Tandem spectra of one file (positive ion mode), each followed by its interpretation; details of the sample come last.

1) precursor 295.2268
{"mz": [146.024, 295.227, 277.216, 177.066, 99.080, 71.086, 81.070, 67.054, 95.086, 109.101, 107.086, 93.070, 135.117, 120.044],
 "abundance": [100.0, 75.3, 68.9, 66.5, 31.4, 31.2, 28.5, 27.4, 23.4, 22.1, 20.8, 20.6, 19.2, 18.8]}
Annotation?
The ion is C18H31O3+. RT = 5.1 min.
Annotated peaks: m/z 67.054 C5H7+ | m/z 71.086 C5H11+ | m/z 81.070 C6H9+ | m/z 93.070 C7H9+ | m/z 95.086 C7H11+ | m/z 99.080 C6H11O+ | m/z 107.086 C8H11+ | m/z 109.101 C8H13+ | m/z 135.117 C10H15+ | m/z 277.216 C18H29O2+ (loss of H2O) | m/z 295.227 precursor

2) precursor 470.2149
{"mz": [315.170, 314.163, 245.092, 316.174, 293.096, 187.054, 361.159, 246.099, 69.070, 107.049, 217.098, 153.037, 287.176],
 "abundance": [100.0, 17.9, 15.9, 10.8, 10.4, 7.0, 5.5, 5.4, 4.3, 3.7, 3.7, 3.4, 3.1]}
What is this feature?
Tentative composition C24H33NNaO7+. This ion alone may not settle the call. RT = 5.1 min

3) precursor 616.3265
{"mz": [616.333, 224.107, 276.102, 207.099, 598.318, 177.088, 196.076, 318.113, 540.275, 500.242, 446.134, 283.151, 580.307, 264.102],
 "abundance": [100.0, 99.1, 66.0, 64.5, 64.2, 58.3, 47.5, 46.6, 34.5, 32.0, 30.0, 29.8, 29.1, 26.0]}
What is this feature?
Tentative formulas, best first: C35H47NNaO7+ (score 0.14, explains 81%). RT = 5.2 min

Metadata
Species named by the depositors: Alternaria
Acquired on: Q Exactive
Preparation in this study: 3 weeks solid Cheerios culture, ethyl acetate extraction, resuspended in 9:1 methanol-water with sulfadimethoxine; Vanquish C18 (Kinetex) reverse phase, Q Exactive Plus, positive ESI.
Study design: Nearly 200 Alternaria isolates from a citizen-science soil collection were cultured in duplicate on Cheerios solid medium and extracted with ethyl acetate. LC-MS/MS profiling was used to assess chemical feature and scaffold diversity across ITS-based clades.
Extract: ethyl acetate
Method: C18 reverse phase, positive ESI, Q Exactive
Time: 3 weeks
Material: fungal culture extract
Dataset: Chemical and Genetic Fungal Diversity
